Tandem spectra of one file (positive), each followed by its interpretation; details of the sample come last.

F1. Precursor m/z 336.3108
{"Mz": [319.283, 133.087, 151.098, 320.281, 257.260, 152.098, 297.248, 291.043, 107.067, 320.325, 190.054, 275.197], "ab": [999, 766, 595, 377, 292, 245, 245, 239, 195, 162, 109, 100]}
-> Composition C18H42NO4+; not identified further. Likely class: Organooxygen compounds. This scan alone may not settle the call. Eluted at 6.8 min.
Peak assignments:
m/z 320.281 C17H38NO4+ loss of CH4
m/z 319.283 C18H39O4+ loss of NH3
m/z 151.098 C6H15O4+ loss of C12H27N

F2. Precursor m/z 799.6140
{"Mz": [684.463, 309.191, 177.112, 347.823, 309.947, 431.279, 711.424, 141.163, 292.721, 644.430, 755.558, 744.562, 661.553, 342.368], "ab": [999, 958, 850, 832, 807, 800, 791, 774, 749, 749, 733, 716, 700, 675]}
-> Tentative composition C42H87O13+. This ion alone may not settle the call. Eluted at 8.5 min.

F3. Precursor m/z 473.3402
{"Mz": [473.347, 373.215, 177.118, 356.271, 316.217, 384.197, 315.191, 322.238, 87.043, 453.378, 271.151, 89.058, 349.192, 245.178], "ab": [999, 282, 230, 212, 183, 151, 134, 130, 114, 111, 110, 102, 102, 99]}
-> Small ions: 89.058 C4H9O2+, 87.043 C4H7O2+. Eluted at 6.8 min.

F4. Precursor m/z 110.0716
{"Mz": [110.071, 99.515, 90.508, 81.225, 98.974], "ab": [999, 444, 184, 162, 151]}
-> Tentative composition C5H8N3+. May be an in-source fragment. Eluted at 9.9 min.

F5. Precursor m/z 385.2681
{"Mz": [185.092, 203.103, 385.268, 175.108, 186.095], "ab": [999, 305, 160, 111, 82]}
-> Formula candidates: C20H37N2O5+ (score 0.25, explains 85%). Eluted at 5.2 min.

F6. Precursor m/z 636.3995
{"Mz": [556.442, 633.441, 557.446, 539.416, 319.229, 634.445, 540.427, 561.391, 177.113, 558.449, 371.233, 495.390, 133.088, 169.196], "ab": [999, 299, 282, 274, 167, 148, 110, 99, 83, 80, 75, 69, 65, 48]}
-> Tentative composition C28H62NO12S+. Eluted at 6.0 min.

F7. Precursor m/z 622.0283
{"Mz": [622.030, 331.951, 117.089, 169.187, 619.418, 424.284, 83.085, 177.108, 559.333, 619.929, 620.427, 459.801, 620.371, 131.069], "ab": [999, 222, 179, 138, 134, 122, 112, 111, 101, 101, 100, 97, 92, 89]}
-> Small ions: 83.085 C6H11+. Eluted at 7.9 min.

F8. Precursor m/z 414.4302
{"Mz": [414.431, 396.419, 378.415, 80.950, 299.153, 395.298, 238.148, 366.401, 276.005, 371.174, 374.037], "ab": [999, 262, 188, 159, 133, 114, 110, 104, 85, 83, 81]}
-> Tentative composition C26H56NO2+. Eluted at 8.6 min.

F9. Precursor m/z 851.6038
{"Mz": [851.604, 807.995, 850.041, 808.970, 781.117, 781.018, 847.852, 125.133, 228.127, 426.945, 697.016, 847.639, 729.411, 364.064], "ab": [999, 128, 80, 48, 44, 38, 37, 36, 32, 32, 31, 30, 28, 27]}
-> Small ions: 125.133 C9H17+. Eluted at 7.7 min.

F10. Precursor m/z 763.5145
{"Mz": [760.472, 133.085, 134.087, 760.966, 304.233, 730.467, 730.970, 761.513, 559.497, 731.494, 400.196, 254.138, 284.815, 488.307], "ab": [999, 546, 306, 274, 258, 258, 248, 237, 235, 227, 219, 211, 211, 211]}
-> Tentative composition C42H77NaO8P+. This ion alone may not settle the call. Eluted at 8.1 min.

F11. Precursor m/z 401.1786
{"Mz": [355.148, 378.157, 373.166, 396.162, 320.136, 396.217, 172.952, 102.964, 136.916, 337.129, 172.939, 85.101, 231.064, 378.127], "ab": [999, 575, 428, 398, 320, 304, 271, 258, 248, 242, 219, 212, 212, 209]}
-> Small ions: 85.101 C6H13+. Eluted at 5.3 min.

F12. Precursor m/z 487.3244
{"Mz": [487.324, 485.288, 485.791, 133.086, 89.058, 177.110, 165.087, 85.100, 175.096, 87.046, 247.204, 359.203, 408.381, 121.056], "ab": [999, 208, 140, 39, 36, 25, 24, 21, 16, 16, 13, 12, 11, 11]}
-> Small ions: 89.058 C4H9O2+, 85.100 C6H13+. Eluted at 6.4 min.

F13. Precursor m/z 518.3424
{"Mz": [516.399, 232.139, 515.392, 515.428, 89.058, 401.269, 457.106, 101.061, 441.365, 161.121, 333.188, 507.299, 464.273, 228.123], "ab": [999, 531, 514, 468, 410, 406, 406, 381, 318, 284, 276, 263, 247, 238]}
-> Small ions: 101.061 C5H9O2+, 89.058 C4H9O2+. Eluted at 7.8 min.

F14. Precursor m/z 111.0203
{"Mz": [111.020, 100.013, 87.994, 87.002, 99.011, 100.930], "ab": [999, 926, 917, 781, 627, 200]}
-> Tentative composition C2H8O3P+. Some main peaks are unassigned, so the spectrum may be mixed. Eluted at 7.1 min.

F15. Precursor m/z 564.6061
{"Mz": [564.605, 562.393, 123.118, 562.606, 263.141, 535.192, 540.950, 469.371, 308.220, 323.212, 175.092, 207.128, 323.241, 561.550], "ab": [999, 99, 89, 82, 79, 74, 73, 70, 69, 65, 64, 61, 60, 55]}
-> Tentative composition C38H78NO+. This scan alone may not settle the call. Eluted at 7.9 min.

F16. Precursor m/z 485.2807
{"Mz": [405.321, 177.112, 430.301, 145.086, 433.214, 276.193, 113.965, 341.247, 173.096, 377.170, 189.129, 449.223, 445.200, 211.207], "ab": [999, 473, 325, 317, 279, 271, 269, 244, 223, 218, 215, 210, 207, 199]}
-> Unassigned. Eluted at 5.7 min.

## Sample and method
Organism or sample type: Homo sapiens
Acquired on: maXis
Preparation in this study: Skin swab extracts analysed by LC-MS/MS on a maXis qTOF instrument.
This injection: material: skin swab extract
Data set: skin swabs
Repository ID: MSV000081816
